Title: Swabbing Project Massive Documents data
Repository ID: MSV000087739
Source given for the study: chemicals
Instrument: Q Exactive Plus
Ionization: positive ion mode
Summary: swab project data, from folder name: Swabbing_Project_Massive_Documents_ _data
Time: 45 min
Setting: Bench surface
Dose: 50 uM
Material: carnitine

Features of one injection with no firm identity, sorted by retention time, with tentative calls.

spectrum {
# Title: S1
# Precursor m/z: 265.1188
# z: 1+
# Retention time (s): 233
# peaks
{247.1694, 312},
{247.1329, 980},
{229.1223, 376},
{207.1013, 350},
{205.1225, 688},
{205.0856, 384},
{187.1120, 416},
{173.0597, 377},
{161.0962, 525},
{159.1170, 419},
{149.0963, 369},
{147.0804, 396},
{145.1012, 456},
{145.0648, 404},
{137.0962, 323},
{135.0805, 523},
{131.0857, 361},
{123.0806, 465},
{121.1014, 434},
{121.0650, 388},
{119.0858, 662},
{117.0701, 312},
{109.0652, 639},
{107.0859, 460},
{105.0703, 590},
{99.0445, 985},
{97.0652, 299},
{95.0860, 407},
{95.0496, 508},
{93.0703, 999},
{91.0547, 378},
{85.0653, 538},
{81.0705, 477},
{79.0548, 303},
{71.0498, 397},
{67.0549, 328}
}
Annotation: Likely Phenylacetylglutamine, NC(=O)CCC(NC(=O)Cc1ccccc1)C(=O)O (C13H16N2O4, [M+H]+). A better scan would help confirm this. (p = 0.75).
Chance of each structure for C13H16N2O4 [M+H]+: Phenylacetylglutamine, NC(=O)CCC(NC(=O)Cc1ccccc1)C(=O)O 75% | NC(=O)CCC(NC(=O)C=CC1=CC=CC1)C(=O)O (in silico) 3% | none of these 22%
Fragment ions: m/z 67.0549 C5H7+ (loss of C8H10N2O4) | m/z 71.0498 C4H7O+ (loss of C9H10N2O3) | m/z 79.0548 C6H7+ (*c1ccccc1) | m/z 81.0705 C6H9+ (loss of C7H8N2O4) | m/z 85.0653 C5H9O+ (loss of C8H8N2O3) | m/z 91.0547 C7H7+ benzyl/tropylium | m/z 93.0703 C7H9+ (*Cc1ccccc1) | m/z 95.0496 C6H7O+ (loss of C7H10N2O3) | m/z 95.0860 C7H11+ (loss of C6H6N2O4) | m/z 97.0652 C6H9O+ (loss of C7H8N2O3) | m/z 99.0445 C5H7O2+ (loss of C8H10N2O2) | m/z 105.0703 C8H9+ (loss of C5H8N2O4) | m/z 107.0859 C8H11+ (loss of C5H6N2O4) | m/z 109.0652 C7H9O+ (loss of C6H8N2O3) | m/z 117.0701 C9H9+ (loss of C4H8N2O4) | m/z 119.0858 C9H11+ (loss of C4H6N2O4) | m/z 121.0650 C8H9O+ (*C(=O)Cc1ccccc1) | m/z 121.1014 C9H13+ (loss of C4H4N2O4) | m/z 123.0806 C8H11O+ (loss of C5H6N2O3) | m/z 131.0857 C10H11+ (loss of C3H6N2O4) | m/z 135.0805 C9H11O+ (loss of C4H6N2O3) | m/z 137.0962 C9H13O+ (loss of C4H4N2O3) | m/z 145.0648 C10H9O+ (loss of C3H8N2O3) | m/z 145.1012 C11H13+ (loss of C2H4N2O4) | m/z 147.0804 C10H11O+ (loss of C3H6N2O3) | m/z 149.0963 C10H13O+ (loss of C3H4N2O3) | m/z 159.1170 C12H15+ (loss of CH2N2O4) | m/z 161.0962 C11H13O+ (loss of C2H4N2O3) | m/z 173.0597 C11H9O2+ (loss of C2H8N2O2) | m/z 205.0856 C12H13O3+ (loss of CH4N2O) | m/z 207.1013 C12H15O3+ (loss of CH2N2O)

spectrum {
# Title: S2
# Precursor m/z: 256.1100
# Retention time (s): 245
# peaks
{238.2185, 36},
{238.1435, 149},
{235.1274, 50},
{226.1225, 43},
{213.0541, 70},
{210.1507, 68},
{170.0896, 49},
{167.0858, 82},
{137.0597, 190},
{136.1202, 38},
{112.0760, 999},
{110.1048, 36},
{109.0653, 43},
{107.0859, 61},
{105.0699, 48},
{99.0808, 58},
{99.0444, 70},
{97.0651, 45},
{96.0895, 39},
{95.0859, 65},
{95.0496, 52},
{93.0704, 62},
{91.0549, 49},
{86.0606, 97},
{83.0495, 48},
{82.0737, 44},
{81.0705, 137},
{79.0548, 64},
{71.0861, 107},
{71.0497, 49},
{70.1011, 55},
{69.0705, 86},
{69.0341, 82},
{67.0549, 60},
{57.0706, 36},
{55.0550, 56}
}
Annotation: Best ion formula, uncertain: C13H19ClNO2+. This spectrum alone may not be enough to confirm it. (p = 0.57).
Chance of each structure for C13H18ClNO2 [M+H]+: Radafaxine, CC1NC(C)(C)COC1(O)c1cccc(Cl)c1 20% | hydroxybupropion, CC(NC(C)(C)CO)C(=O)c1cccc(Cl)c1 3% | 2-(4-chlorophenyl)-3,5,5-trimethylmorpholin-2-ol, CC1NC(C)(C)COC1(O)c1ccc(Cl)cc1 3% | none of these 74%
Fragment ions: m/z 55.0550 C4H7+ | m/z 67.0549 C5H7+ (loss of C8H12ClNO2) | m/z 69.0341 C4H5O+ (loss of C9H14ClNO) | m/z 69.0705 C5H9+ (loss of C8H10ClNO2) | m/z 71.0497 C4H7O+ (loss of C9H12ClNO) | m/z 71.0861 C5H11+ (loss of C8H8ClNO2) | m/z 79.0548 C6H7+ (loss of C7H12ClNO2) | m/z 81.0705 C6H9+ (loss of C7H10ClNO2) | m/z 83.0495 C5H7O+ (loss of C8H12ClNO) | m/z 86.0606 C4H8NO+ (loss of C9H11ClO) | m/z 91.0549 C7H7+ (loss of C6H12ClNO2) | m/z 93.0704 C7H9+ (loss of C6H10ClNO2) | m/z 95.0496 C6H7O+ (loss of C7H12ClNO) | m/z 95.0859 C7H11+ (loss of C6H8ClNO2) | m/z 97.0651 C6H9O+ (loss of C7H10ClNO) | m/z 99.0444 C5H7O2+ (loss of C8H12ClN) | m/z 99.0808 C6H11O+ (loss of C7H8ClNO) | m/z 105.0699 C8H9+ (loss of C5H10ClNO2) | m/z 107.0859 C8H11+ (loss of C5H8ClNO2) | m/z 109.0653 C7H9O+ (loss of C6H10ClNO) | m/z 112.0760 C6H10NO+ (loss of C7H9ClO) | m/z 137.0597 C8H9O2+ (loss of C5H10ClN)

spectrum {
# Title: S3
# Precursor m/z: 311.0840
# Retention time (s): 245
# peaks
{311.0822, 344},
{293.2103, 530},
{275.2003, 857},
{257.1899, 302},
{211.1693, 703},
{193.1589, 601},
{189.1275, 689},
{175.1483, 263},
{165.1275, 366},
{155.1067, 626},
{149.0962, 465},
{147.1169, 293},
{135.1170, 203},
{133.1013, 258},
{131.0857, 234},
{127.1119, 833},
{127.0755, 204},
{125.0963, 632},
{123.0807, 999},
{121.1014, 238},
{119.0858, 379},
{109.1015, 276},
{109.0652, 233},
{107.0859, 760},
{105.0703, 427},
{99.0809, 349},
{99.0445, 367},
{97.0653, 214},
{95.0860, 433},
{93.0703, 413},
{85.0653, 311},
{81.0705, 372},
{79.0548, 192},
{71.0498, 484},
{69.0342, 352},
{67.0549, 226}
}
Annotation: Likely Sulfadimethoxine, COc1cc(NS(=O)(=O)c2ccc(N)cc2)nc(OC)n1 or a close isomer (C12H14N4O4S, [M+H]+). A better scan would help confirm this. (p = 0.75).
Chance of each structure for C12H14N4O4S [M+H]+: Sulfadimethoxine, COc1cc(NS(=O)(=O)c2ccc(N)cc2)nc(OC)n1 31% | Sulfadoxine, COc1ncnc(NS(=O)(=O)c2ccc(N)cc2)c1OC 6% | sulphamoprine, COc1cc(OC)nc(NS(=O)(=O)c2ccc(N)cc2)n1 5% | none of these 58%
Fragment ions: m/z 67.0549 C5H7+ | m/z 69.0342 C4H5O+ | m/z 71.0498 C4H7O+ | m/z 79.0548 C6H7+ | m/z 81.0705 C6H9+ | m/z 85.0653 C5H9O+ | m/z 93.0703 C7H9+ | m/z 95.0860 C7H11+ | m/z 97.0653 C6H9O+ | m/z 99.0445 C5H7O2+ | m/z 99.0809 C6H11O+ | m/z 105.0703 C8H9+ | m/z 107.0859 C8H11+ | m/z 109.0652 C7H9O+ | m/z 109.1015 C8H13+ | m/z 119.0858 C9H11+ (loss of C3H4N4O4S) | m/z 121.1014 C9H13+ (loss of C3H2N4O4S) | m/z 123.0807 C8H11O+ (loss of C4H4N4O3S) | m/z 125.0963 C8H13O+ (loss of C4H2N4O3S) | m/z 127.0755 C7H11O2+ (loss of C5H4N4O2S) | m/z 131.0857 C10H11+ (loss of C2H4N4O4S) | m/z 133.1013 C10H13+ (loss of C2H2N4O4S) | m/z 135.1170 C10H15+ (loss of C2N4O4S) | m/z 149.0962 C10H13O+ (loss of C2H2N4O3S) | m/z 155.1067 C9H15O2+ (loss of C3N4O2S) | m/z 189.1275 C11H15N3+• | m/z 311.0822 C12H15N4O4S+ (precursor)

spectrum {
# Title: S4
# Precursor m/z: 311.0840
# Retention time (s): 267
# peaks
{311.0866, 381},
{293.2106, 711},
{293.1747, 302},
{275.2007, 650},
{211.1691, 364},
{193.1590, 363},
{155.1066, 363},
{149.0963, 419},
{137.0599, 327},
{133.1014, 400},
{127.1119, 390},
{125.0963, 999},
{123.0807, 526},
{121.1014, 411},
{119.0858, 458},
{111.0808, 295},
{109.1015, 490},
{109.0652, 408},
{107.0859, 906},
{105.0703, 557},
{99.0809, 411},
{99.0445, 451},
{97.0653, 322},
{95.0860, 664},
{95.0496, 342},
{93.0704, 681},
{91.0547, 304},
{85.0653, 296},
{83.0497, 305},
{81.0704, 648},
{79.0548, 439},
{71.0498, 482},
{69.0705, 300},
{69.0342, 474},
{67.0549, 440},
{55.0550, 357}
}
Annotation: [M+H]+ of C12H14N4O4S; a weak lead is Sulfadimethoxine, COc1cc(NS(=O)(=O)c2ccc(N)cc2)nc(OC)n1 or something close to it. A better scan would help confirm this. (p = 0.57).
Chance of each structure for C12H14N4O4S [M+H]+: Sulfadimethoxine, COc1cc(NS(=O)(=O)c2ccc(N)cc2)nc(OC)n1 20% | Sulfadoxine, COc1ncnc(NS(=O)(=O)c2ccc(N)cc2)c1OC 6% | none of these 74%
Fragment ions: m/z 55.0550 C4H7+ | m/z 67.0549 C5H7+ | m/z 69.0342 C4H5O+ | m/z 69.0705 C5H9+ | m/z 71.0498 C4H7O+ | m/z 79.0548 C6H7+ | m/z 81.0704 C6H9+ | m/z 83.0497 C5H7O+ | m/z 85.0653 C5H9O+ | m/z 91.0547 C7H7+ | m/z 93.0704 C7H9+ | m/z 95.0496 C6H7O+ | m/z 95.0860 C7H11+ | m/z 97.0653 C6H9O+ | m/z 99.0445 C5H7O2+ | m/z 99.0809 C6H11O+ | m/z 105.0703 C8H9+ | m/z 107.0859 C8H11+ | m/z 109.0652 C7H9O+ | m/z 109.1015 C8H13+ | m/z 111.0808 C7H11O+ | m/z 119.0858 C9H11+ (loss of C3H4N4O4S) | m/z 121.1014 C9H13+ (loss of C3H2N4O4S) | m/z 123.0807 C8H11O+ (loss of C4H4N4O3S) | m/z 125.0963 C8H13O+ (loss of C4H2N4O3S) | m/z 133.1014 C10H13+ (loss of C2H2N4O4S) | m/z 137.0599 C8H9O2+ (loss of C4H6N4O2S) | m/z 149.0963 C10H13O+ (loss of C2H2N4O3S) | m/z 155.1066 C9H15O2+ (loss of C3N4O2S)

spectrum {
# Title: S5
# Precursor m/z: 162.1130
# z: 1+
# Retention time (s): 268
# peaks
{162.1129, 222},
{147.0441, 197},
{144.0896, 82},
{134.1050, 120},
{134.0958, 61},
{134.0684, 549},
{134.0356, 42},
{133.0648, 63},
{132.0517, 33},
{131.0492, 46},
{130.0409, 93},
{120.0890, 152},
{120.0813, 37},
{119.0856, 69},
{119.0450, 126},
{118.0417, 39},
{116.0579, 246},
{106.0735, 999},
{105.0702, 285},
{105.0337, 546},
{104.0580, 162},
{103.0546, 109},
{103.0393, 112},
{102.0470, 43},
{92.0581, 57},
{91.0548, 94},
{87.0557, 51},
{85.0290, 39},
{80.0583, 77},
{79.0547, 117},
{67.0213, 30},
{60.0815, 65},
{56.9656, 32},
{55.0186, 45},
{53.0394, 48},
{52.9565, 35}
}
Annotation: The ion is C7H16NO3+. A better scan would help confirm this. Some main peaks are unassigned, so the spectrum may be mixed.

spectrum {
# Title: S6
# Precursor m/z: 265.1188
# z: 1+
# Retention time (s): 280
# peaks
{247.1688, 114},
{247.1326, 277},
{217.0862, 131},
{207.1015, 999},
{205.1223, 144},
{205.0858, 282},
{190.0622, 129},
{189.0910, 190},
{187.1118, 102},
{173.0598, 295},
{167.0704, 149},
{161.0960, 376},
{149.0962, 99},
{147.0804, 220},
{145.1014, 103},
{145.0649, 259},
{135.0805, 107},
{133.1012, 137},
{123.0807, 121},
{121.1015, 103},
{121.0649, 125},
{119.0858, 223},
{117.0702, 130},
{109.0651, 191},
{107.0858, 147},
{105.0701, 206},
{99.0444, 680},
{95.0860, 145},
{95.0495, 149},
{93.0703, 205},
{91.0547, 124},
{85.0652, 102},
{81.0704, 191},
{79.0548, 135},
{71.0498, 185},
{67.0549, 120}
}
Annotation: Likely Phenylacetylglutamine, NC(=O)CCC(NC(=O)Cc1ccccc1)C(=O)O (C13H16N2O4, [M+H]+). Likely class: Carboxylic acids and derivatives. A better scan would help confirm this. (p = 0.75).
Chance of each structure for C13H16N2O4 [M+H]+: Phenylacetylglutamine, NC(=O)CCC(NC(=O)Cc1ccccc1)C(=O)O 75% | none of these 25%
Fragment ions: m/z 67.0549 C5H7+ (loss of C8H10N2O4) | m/z 71.0498 C4H7O+ (loss of C9H10N2O3) | m/z 79.0548 C6H7+ (*c1ccccc1) | m/z 81.0704 C6H9+ (loss of C7H8N2O4) | m/z 85.0652 C5H9O+ (loss of C8H8N2O3) | m/z 91.0547 C7H7+ benzyl/tropylium | m/z 93.0703 C7H9+ (*Cc1ccccc1) | m/z 95.0495 C6H7O+ (loss of C7H10N2O3) | m/z 95.0860 C7H11+ (loss of C6H6N2O4) | m/z 99.0444 C5H7O2+ (loss of C8H10N2O2) | m/z 105.0701 C8H9+ (loss of C5H8N2O4) | m/z 107.0858 C8H11+ (loss of C5H6N2O4) | m/z 109.0651 C7H9O+ (loss of C6H8N2O3) | m/z 117.0702 C9H9+ (loss of C4H8N2O4) | m/z 119.0858 C9H11+ (loss of C4H6N2O4) | m/z 121.0649 C8H9O+ (*C(=O)Cc1ccccc1) | m/z 121.1015 C9H13+ (loss of C4H4N2O4) | m/z 123.0807 C8H11O+ (loss of C5H6N2O3) | m/z 133.1012 C10H13+ (loss of C3H4N2O4) | m/z 135.0805 C9H11O+ (loss of C4H6N2O3) | m/z 145.0649 C10H9O+ (loss of C3H8N2O3) | m/z 145.1014 C11H13+ (loss of C2H4N2O4) | m/z 147.0804 C10H11O+ (loss of C3H6N2O3) | m/z 149.0962 C10H13O+ (loss of C3H4N2O3) | m/z 161.0960 C11H13O+ (loss of C2H4N2O3) | m/z 167.0704 C9H11O3+ (loss of C4H6N2O) | m/z 173.0598 C11H9O2+ (loss of C2H8N2O2) | m/z 189.0910 C12H13O2+ (loss of CH4N2O2) | m/z 190.0622 C11H10O3+• | m/z 205.0858 C12H13O3+ (loss of CH4N2O) | m/z 207.1015 C12H15O3+ (loss of CH2N2O)

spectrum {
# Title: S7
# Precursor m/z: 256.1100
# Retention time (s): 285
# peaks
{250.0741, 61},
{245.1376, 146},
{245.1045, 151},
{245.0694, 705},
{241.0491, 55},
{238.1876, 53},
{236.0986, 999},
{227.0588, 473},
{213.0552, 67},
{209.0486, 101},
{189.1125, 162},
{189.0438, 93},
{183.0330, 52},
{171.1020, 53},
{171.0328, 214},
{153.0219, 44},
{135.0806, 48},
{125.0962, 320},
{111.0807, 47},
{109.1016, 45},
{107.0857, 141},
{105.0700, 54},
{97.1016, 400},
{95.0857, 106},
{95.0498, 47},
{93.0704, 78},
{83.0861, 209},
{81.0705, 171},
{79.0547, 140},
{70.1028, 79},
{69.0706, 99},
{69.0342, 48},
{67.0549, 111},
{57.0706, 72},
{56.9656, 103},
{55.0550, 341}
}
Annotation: Best ion formula, uncertain: C13H19ClNO2+. A better scan would help confirm this. Some main peaks are unassigned, so the spectrum may be mixed.

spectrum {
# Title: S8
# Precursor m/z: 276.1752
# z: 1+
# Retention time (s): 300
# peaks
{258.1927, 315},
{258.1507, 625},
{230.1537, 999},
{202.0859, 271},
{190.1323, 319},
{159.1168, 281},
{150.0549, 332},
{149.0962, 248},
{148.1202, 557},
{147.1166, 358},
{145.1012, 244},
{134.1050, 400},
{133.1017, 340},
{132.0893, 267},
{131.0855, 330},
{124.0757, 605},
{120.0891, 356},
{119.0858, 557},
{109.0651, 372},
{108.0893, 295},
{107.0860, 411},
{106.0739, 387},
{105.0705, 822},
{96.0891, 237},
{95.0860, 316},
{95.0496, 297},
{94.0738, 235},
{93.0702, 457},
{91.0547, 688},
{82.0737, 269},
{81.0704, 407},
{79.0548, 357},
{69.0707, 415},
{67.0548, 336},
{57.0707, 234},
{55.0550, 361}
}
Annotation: Best ion formula, uncertain: C20H22N+. A better scan would help confirm this.

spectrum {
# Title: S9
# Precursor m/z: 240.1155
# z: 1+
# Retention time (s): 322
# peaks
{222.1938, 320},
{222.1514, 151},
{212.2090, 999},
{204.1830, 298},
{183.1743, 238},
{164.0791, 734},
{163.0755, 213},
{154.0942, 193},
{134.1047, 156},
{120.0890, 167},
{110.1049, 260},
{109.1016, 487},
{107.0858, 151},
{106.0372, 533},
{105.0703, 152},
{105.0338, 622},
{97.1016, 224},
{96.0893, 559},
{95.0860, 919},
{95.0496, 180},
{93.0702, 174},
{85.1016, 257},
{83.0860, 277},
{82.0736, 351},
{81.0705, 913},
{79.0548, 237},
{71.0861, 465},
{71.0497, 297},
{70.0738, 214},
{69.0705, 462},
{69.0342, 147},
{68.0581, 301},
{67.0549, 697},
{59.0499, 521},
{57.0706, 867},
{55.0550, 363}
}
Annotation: Best ion formula, uncertain: C13H19ClNO+. Likely class: Benzene and substituted derivatives. A better scan would help confirm this. (p = 0.68).
Fragment ions: m/z 55.0550 C4H7+ (loss of C9H12ClNO) | m/z 57.0706 C4H9+ (loss of C9H10ClNO) | m/z 59.0499 C3H7O+ (loss of C10H12ClN) | m/z 67.0549 C5H7+ (loss of C8H12ClNO) | m/z 69.0342 C4H5O+ (loss of C9H14ClN) | m/z 69.0705 C5H9+ (loss of C8H10ClNO) | m/z 71.0497 C4H7O+ (loss of C9H12ClN) | m/z 71.0861 C5H11+ (loss of C8H8ClNO) | m/z 79.0548 C6H7+ (loss of C7H12ClNO) | m/z 81.0705 C6H9+ (loss of C7H10ClNO) | m/z 83.0860 C6H11+ (loss of C7H8ClNO) | m/z 85.1016 C6H13+ (loss of C7H6ClNO) | m/z 93.0702 C7H9+ (loss of C6H10ClNO) | m/z 95.0496 C6H7O+ (loss of C7H12ClN) | m/z 95.0860 C7H11+ (loss of C6H8ClNO) | m/z 97.1016 C7H13+ (loss of C6H6ClNO) | m/z 105.0338 C7H5O+ (loss of C6H14ClN) | m/z 105.0703 C8H9+ (loss of C5H10ClNO) | m/z 107.0858 C8H11+ (loss of C5H8ClNO) | m/z 109.1016 C8H13+ (loss of C5H6ClNO)

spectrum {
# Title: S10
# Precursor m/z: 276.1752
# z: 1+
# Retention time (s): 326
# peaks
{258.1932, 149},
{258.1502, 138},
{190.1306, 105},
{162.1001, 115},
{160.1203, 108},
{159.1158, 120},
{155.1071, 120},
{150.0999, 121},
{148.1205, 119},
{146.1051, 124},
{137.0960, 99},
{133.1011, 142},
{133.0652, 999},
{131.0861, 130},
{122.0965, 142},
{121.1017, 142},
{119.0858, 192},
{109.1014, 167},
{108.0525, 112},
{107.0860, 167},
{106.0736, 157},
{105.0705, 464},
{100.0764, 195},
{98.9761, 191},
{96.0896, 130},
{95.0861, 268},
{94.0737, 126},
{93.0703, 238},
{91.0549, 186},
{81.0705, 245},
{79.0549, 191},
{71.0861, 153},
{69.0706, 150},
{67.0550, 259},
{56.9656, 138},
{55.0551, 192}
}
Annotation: Best ion formula, uncertain: C20H22N+. A better scan would help confirm this. (p = 0.85).
Fragment ions: m/z 55.0551 C4H7+ | m/z 67.0550 C5H7+ | m/z 69.0706 C5H9+ | m/z 71.0861 C5H11+ | m/z 79.0549 C6H7+ (loss of C14H15N) | m/z 81.0705 C6H9+ (loss of C14H13N) | m/z 91.0549 C7H7+ (loss of C13H15N) | m/z 93.0703 C7H9+ (loss of C13H13N) | m/z 95.0861 C7H11+ (loss of C13H11N) | m/z 105.0705 C8H9+ (loss of C12H13N) | m/z 107.0860 C8H11+ (loss of C12H11N) | m/z 109.1014 C8H13+ (loss of C12H9N) | m/z 119.0858 C9H11+ (loss of C11H11N) | m/z 121.1017 C9H13+ (loss of C11H9N) | m/z 122.0965 C8H12N+ (loss of C12H10) | m/z 131.0861 C10H11+ (loss of C10H11N) | m/z 133.1011 C10H13+ (loss of C10H9N) | m/z 159.1158 C12H15+ (loss of C8H7N)

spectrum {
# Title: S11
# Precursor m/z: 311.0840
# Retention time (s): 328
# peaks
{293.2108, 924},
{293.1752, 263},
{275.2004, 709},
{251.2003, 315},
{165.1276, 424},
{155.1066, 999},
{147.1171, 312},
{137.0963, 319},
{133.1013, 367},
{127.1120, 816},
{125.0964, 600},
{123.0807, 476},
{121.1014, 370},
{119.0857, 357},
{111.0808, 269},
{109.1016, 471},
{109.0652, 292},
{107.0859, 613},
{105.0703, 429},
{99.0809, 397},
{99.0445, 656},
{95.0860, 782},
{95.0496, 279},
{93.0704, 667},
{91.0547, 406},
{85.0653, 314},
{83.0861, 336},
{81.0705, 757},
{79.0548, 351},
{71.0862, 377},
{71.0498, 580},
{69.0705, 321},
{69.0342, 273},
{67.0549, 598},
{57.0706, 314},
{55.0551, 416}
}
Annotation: By mass alone: 119.0857 C9H11+, 109.1016 C8H13+, 107.0859 C8H11+, 105.0703 C8H9+, 95.0860 C7H11+, 93.0704 C7H9+, 91.0547 C7H7+, 85.0653 C5H9O+, 83.0861 C6H11+, 81.0705 C6H9+, 79.0548 C6H7+, 71.0862 C5H11+, 71.0498 C4H7O+, 69.0705 C5H9+, 69.0342 C4H5O+, 67.0549 C5H7+, 57.0706 C4H9+, 55.0551 C4H7+.

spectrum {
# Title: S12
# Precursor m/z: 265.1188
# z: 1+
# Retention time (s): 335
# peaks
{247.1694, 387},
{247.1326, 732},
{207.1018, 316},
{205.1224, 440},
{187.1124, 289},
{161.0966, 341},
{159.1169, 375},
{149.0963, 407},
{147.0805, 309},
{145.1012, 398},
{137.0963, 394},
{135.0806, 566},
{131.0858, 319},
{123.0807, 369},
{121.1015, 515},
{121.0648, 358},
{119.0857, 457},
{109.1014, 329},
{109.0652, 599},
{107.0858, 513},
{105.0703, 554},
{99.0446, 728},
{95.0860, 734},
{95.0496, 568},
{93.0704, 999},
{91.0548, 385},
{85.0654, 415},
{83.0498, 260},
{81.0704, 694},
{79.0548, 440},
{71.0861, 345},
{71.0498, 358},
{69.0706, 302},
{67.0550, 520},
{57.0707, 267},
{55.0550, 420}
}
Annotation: Best ion formula, uncertain: C13H17N2O4+. A better scan would help confirm this. (p = 0.81).
Chance of each structure for C13H16N2O4 [M+H]+: Phenylacetylglutamine, NC(=O)CCC(NC(=O)Cc1ccccc1)C(=O)O 17% | none of these 83%
Fragment ions: m/z 55.0550 C4H7+ | m/z 57.0707 C4H9+ | m/z 67.0550 C5H7+ (loss of C8H10N2O4) | m/z 69.0706 C5H9+ (loss of C8H8N2O4) | m/z 71.0498 C4H7O+ (loss of C9H10N2O3) | m/z 71.0861 C5H11+ (loss of C8H6N2O4) | m/z 79.0548 C6H7+ (loss of C7H10N2O4) | m/z 81.0704 C6H9+ (loss of C7H8N2O4) | m/z 83.0498 C5H7O+ (loss of C8H10N2O3) | m/z 85.0654 C5H9O+ (loss of C8H8N2O3) | m/z 91.0548 C7H7+ (loss of C6H10N2O4) | m/z 93.0704 C7H9+ (loss of C6H8N2O4) | m/z 95.0496 C6H7O+ (loss of C7H10N2O3) | m/z 95.0860 C7H11+ (loss of C6H6N2O4) | m/z 99.0446 C5H7O2+ (loss of C8H10N2O2) | m/z 105.0703 C8H9+ (loss of C5H8N2O4) | m/z 107.0858 C8H11+ (loss of C5H6N2O4) | m/z 109.0652 C7H9O+ (loss of C6H8N2O3) | m/z 109.1014 C8H13+ (loss of C5H4N2O4) | m/z 119.0857 C9H11+ (loss of C4H6N2O4) | m/z 121.0648 C8H9O+ (loss of C5H8N2O3) | m/z 121.1015 C9H13+ (loss of C4H4N2O4) | m/z 123.0807 C8H11O+ (loss of C5H6N2O3) | m/z 131.0858 C10H11+ (loss of C3H6N2O4) | m/z 135.0806 C9H11O+ (loss of C4H6N2O3) | m/z 137.0963 C9H13O+ (loss of C4H4N2O3) | m/z 145.1012 C11H13+ (loss of C2H4N2O4) | m/z 147.0805 C10H11O+ (loss of C3H6N2O3) | m/z 149.0963 C10H13O+ (loss of C3H4N2O3) | m/z 159.1169 C12H15+ (loss of CH2N2O4) | m/z 161.0966 C11H13O+ (loss of C2H4N2O3) | m/z 207.1018 C12H15O3+ (loss of CH2N2O)

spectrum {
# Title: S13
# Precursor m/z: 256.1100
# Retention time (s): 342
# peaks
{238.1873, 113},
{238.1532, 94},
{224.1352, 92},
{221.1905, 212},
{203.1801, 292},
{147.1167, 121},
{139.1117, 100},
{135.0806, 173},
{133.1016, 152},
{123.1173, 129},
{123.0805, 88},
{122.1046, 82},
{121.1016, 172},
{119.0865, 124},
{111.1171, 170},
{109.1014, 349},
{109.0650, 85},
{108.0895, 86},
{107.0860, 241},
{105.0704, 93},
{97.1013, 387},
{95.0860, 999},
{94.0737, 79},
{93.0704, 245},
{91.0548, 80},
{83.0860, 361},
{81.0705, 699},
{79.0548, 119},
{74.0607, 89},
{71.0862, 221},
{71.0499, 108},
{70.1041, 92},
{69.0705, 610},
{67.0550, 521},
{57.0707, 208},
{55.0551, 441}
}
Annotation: Best ion formula, uncertain: C13H19ClNO2+. This spectrum alone may not be enough to confirm it. (p = 0.51).
Fragment ions: m/z 55.0551 C4H7+ | m/z 57.0707 C4H9+ (loss of C9H10ClNO2) | m/z 67.0550 C5H7+ (loss of C8H12ClNO2) | m/z 69.0705 C5H9+ (loss of C8H10ClNO2) | m/z 71.0499 C4H7O+ (loss of C9H12ClNO) | m/z 71.0862 C5H11+ (loss of C8H8ClNO2) | m/z 74.0607 C3H8NO+ (loss of C10H11ClO) | m/z 79.0548 C6H7+ (loss of C7H12ClNO2) | m/z 81.0705 C6H9+ (loss of C7H10ClNO2) | m/z 83.0860 C6H11+ (loss of C7H8ClNO2) | m/z 91.0548 C7H7+ (loss of C6H12ClNO2) | m/z 93.0704 C7H9+ (loss of C6H10ClNO2) | m/z 95.0860 C7H11+ (loss of C6H8ClNO2) | m/z 97.1013 C7H13+ (loss of C6H6ClNO2) | m/z 105.0704 C8H9+ (loss of C5H10ClNO2) | m/z 107.0860 C8H11+ (loss of C5H8ClNO2) | m/z 109.0650 C7H9O+ (loss of C6H10ClNO) | m/z 109.1014 C8H13+ (loss of C5H6ClNO2) | m/z 111.1171 C8H15+ (loss of C5H4ClNO2) | m/z 119.0865 C9H11+ (loss of C4H8ClNO2) | m/z 121.1016 C9H13+ (loss of C4H6ClNO2) | m/z 123.0805 C8H11O+ (loss of C5H8ClNO) | m/z 123.1173 C9H15+ (loss of C4H4ClNO2) | m/z 133.1016 C10H13+ (loss of C3H6ClNO2) | m/z 135.0806 C9H11O+ (loss of C4H8ClNO) | m/z 139.1117 C9H15O+ (loss of C4H4ClNO) | m/z 147.1167 C11H15+ (loss of C2H4ClNO2)

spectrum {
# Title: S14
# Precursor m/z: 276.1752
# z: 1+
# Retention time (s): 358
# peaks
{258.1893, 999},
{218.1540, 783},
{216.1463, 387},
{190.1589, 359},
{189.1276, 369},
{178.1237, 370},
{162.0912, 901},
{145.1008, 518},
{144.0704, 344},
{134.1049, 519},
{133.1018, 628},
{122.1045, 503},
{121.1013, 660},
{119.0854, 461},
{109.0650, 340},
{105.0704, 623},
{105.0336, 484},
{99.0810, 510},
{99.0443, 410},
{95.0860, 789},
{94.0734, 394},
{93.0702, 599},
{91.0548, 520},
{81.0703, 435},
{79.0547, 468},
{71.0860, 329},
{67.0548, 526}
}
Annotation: Best ion formula, uncertain: C20H22N+. A better scan would help confirm this.

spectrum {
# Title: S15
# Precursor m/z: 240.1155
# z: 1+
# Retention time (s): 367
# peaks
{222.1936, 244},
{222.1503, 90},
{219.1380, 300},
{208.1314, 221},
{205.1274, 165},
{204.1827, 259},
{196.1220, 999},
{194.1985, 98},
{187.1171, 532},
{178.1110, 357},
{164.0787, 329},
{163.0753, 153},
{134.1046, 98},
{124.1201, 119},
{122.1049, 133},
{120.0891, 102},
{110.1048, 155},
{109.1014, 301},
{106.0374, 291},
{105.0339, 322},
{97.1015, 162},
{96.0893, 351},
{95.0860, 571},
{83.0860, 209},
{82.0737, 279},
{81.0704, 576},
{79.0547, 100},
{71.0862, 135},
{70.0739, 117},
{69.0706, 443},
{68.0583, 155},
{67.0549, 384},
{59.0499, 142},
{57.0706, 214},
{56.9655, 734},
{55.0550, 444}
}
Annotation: Best ion formula, uncertain: C13H19ClNO+.

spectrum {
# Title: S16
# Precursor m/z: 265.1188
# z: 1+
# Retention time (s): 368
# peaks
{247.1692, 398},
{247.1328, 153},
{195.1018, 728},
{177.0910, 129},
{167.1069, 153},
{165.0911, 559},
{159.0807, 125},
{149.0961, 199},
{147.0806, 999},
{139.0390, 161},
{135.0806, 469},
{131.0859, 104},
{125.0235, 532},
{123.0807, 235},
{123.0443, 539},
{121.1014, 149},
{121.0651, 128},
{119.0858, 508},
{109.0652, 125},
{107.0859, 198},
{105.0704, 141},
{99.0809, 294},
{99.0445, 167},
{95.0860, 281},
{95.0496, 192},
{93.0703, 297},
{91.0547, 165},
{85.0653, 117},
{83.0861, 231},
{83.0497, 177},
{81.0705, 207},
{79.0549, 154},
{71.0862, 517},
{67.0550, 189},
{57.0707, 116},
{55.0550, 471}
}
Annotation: Best ion formula, uncertain: C13H17N2O4+. (p = 0.60).
Fragment ions: m/z 55.0550 C4H7+ | m/z 57.0707 C4H9+ | m/z 67.0550 C5H7+ (loss of C8H10N2O4) | m/z 71.0862 C5H11+ (loss of C8H6N2O4) | m/z 79.0549 C6H7+ (loss of C7H10N2O4) | m/z 81.0705 C6H9+ (loss of C7H8N2O4) | m/z 83.0497 C5H7O+ (loss of C8H10N2O3) | m/z 83.0861 C6H11+ (loss of C7H6N2O4) | m/z 85.0653 C5H9O+ (loss of C8H8N2O3) | m/z 91.0547 C7H7+ (loss of C6H10N2O4) | m/z 93.0703 C7H9+ (loss of C6H8N2O4) | m/z 95.0496 C6H7O+ (loss of C7H10N2O3) | m/z 95.0860 C7H11+ (loss of C6H6N2O4) | m/z 99.0445 C5H7O2+ (loss of C8H10N2O2) | m/z 99.0809 C6H11O+ (loss of C7H6N2O3) | m/z 105.0704 C8H9+ (loss of C5H8N2O4) | m/z 107.0859 C8H11+ (loss of C5H6N2O4) | m/z 109.0652 C7H9O+ (loss of C6H8N2O3) | m/z 119.0858 C9H11+ (loss of C4H6N2O4) | m/z 121.0651 C8H9O+ (loss of C5H8N2O3) | m/z 121.1014 C9H13+ (loss of C4H4N2O4) | m/z 123.0443 C7H7O2+ (loss of C6H10N2O2) | m/z 123.0807 C8H11O+ (loss of C5H6N2O3) | m/z 125.0235 C6H5O3+ (loss of C7H12N2O) | m/z 131.0859 C10H11+ (loss of C3H6N2O4) | m/z 135.0806 C9H11O+ (loss of C4H6N2O3) | m/z 139.0390 C7H7O3+ (loss of C6H10N2O) | m/z 147.0806 C10H11O+ (loss of C3H6N2O3) | m/z 149.0961 C10H13O+ (loss of C3H4N2O3) | m/z 159.0807 C11H11O+ (loss of C2H6N2O3) | m/z 165.0911 C10H13O2+ (loss of C3H4N2O2) | m/z 167.1069 C10H15O2+ (loss of C3H2N2O2) | m/z 177.0910 C11H13O2+ (loss of C2H4N2O2) | m/z 195.1018 C11H15O3+ (loss of C2H2N2O)
